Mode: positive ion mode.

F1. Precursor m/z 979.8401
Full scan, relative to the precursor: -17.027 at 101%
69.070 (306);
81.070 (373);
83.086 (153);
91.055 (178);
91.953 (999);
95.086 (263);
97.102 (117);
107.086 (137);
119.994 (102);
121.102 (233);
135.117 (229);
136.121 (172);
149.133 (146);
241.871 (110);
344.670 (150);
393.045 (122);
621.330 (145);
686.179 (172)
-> Ion formula probably C62H111N2O6+. Another ion of the same compound would help confirm this. (p = 0.69). Eluted at 20.7 min. CE 27.5.
Peak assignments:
69.070 = C5H9+
81.070 = C6H9+
83.086 = C6H11+
91.055 = C7H7+
95.086 = C7H11+
97.102 = C7H13+
107.086 = C8H11+
119.994 = C2H2NO5+
121.102 = C9H13+
135.117 = C10H15+
149.133 = C11H17+

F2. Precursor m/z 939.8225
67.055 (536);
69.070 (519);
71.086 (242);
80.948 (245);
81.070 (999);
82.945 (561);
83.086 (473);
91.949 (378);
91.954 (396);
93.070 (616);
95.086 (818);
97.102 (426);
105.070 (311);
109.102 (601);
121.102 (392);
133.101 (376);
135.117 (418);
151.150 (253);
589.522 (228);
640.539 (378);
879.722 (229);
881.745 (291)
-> Ion formula probably C57H111O9+. Eluted at 20.7 min. CE 27.5.
Peak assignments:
67.055 = C5H7+
69.070 = C5H9+
71.086 = C5H11+
81.070 = C6H9+
83.086 = C6H11+
93.070 = C7H9+
95.086 = C7H11+
97.102 = C7H13+
105.070 = C8H9+
109.102 = C8H13+
121.102 = C9H13+
133.101 = C10H13+
135.117 = C10H15+
151.150 = C11H19+
881.745 = C53H101O9+ (loss of C4H10)

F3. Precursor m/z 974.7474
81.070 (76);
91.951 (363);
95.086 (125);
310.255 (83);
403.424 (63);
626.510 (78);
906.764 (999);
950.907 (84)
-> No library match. Formula: undetermined. By mass alone: 95.086 C7H11+, 81.070 C6H9+. Eluted at 20.9 min. CE 27.5.

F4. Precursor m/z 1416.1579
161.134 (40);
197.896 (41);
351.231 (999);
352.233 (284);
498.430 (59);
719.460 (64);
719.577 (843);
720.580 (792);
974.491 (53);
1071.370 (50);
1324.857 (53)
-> Ion formula probably C98H152NaO4+. Another ion of the same compound would help confirm this. Some main peaks are unassigned, so the spectrum may be mixed. Eluted at 21.1 min. CE 27.5.

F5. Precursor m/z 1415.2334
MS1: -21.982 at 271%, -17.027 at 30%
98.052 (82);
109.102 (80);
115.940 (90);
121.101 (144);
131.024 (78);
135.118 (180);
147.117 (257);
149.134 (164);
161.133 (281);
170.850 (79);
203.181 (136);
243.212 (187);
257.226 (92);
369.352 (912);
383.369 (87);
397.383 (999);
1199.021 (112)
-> A weak lead: CE 22:5, C49H78O2, [2M+NH4]+. Another ion of the same compound would help confirm this. (p = 0.61). Eluted at 21.4 min. CE 27.5.
Peak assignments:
109.102 = C8H13+
121.101 = C9H13+
135.118 = C10H15+
147.117 = C11H15+
149.134 = C11H17+
161.133 = C12H17+
203.181 = C15H23+
243.212 = C18H27+
257.226 = C19H29+
369.352 = C27H45+
383.369 = C28H47+
397.383 = C29H49+
1199.021 = C85H132NO2+

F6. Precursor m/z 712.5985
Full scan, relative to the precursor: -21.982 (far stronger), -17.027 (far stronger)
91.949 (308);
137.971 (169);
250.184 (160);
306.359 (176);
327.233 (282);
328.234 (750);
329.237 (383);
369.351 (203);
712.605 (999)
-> Ion formula probably C47H79NNaO2+. Another ion of the same compound would help confirm this. Eluted at 21.4 min. CE 27.5.

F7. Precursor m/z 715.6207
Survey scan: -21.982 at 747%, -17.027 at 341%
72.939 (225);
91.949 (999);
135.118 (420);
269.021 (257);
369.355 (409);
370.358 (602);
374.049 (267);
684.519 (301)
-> Ion formula C49H80NO2+; adduct and structure open. The selected precursor is its M+1 isotope peak. Eluted at 21.5 min. CE 27.5.

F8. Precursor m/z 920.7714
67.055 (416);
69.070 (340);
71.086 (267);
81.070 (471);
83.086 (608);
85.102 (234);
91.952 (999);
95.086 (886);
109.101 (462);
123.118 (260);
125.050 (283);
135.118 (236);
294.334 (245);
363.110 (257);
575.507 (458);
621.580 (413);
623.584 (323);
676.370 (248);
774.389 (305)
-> Ion formula probably C57H103NNaO6+. Another ion of the same compound would help confirm this. (p = 0.85) The spectrum may be mixed. Eluted at 21.6 min. CE 27.5.
Peak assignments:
67.055 = C5H7+
69.070 = C5H9+
71.086 = C5H11+
81.070 = C6H9+
83.086 = C6H11+
85.102 = C6H13+
95.086 = C7H11+
109.101 = C8H13+
123.118 = C9H15+
135.118 = C10H15+

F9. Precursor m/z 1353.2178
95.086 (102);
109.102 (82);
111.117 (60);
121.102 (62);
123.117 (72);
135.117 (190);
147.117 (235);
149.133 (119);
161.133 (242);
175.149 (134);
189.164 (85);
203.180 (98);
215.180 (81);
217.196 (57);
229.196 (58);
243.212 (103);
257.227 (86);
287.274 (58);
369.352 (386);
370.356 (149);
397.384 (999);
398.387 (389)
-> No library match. Formula: undetermined. By mass alone: 161.133 C12H17+, 149.133 C11H17+, 147.117 C11H15+, 135.117 C10H15+, 123.117 C9H15+, 121.102 C9H13+, 111.117 C8H15+, 109.102 C8H13+, 95.086 C7H11+. The spectrum may be mixed. Eluted at 21.8 min. CE 27.5.

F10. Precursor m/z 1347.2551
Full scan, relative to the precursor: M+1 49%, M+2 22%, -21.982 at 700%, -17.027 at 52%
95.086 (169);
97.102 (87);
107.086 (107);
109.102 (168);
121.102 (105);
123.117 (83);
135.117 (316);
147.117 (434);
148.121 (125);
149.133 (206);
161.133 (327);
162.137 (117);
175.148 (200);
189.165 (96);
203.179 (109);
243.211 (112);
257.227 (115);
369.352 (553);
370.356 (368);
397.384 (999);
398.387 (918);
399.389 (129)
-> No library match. Formula: undetermined. By mass alone: 161.133 C12H17+, 149.133 C11H17+, 147.117 C11H15+, 135.117 C10H15+, 123.117 C9H15+, 121.102 C9H13+, 109.102 C8H13+, 107.086 C8H11+, 97.102 C7H13+, 95.086 C7H11+. Eluted at 21.8 min. CE 27.5.

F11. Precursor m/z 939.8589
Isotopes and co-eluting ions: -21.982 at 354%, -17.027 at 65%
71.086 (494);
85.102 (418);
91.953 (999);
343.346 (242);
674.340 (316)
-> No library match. Formula: undetermined. By mass alone: 85.102 C6H13+, 71.086 C5H11+. Eluted at 21.8 min. CE 27.5.

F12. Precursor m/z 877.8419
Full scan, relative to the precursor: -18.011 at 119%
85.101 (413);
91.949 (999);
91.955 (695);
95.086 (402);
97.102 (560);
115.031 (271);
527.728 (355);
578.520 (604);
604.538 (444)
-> Ion formula probably C56H110NO5+. The selected precursor is its M+1 isotope peak. Eluted at 21.8 min. CE 27.5.

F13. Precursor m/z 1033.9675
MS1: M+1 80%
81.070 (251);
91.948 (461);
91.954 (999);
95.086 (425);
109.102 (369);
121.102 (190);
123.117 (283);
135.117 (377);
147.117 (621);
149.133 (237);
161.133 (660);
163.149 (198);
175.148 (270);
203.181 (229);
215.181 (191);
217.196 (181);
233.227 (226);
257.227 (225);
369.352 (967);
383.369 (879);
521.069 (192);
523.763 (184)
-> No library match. Formula: undetermined. By mass alone: 163.149 C12H19+, 161.133 C12H17+, 149.133 C11H17+, 147.117 C11H15+, 135.117 C10H15+, 123.117 C9H15+, 121.102 C9H13+, 109.102 C8H13+, 95.086 C7H11+, 81.070 C6H9+. Eluted at 22.1 min. CE 27.5.

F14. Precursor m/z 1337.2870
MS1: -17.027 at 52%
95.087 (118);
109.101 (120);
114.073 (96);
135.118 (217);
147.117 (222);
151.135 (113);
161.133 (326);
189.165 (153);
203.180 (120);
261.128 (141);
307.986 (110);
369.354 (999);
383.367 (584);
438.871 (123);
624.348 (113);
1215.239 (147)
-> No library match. Formula: undetermined. By mass alone: 161.133 C12H17+, 147.117 C11H15+, 135.118 C10H15+, 109.101 C8H13+, 95.087 C7H11+. Eluted at 22.4 min. CE 27.5.

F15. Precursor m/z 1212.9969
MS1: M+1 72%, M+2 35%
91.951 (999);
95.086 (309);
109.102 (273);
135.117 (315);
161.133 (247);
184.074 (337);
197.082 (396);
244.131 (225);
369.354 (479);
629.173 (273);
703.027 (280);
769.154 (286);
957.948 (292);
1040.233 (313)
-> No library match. Formula: undetermined. By mass alone: 161.133 C12H17+, 135.117 C10H15+, 109.102 C8H13+, 95.086 C7H11+. Eluted at 22.4 min. CE 27.5.

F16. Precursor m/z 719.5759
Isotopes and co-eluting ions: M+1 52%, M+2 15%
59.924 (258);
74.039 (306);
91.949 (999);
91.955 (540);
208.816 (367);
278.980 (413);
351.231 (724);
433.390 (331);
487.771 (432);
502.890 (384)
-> Ion formula probably C49H76NaO2+. A better scan would help confirm this. Some main peaks are unassigned, so the spectrum may be mixed. Eluted at 23.9 min. CE 27.5.

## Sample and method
Source: Mus musculus
Mass spectrometer: Thermo Q Exactive Orbitrap
Run details: material: blood plasma; treatment: dimethyl fumarate; medium: control diet; chromatography: Reversed phase; Thermo Acclaim C30 (150 x 2.1mm,3um); diet: ctrl; sample source: Plasma
Project: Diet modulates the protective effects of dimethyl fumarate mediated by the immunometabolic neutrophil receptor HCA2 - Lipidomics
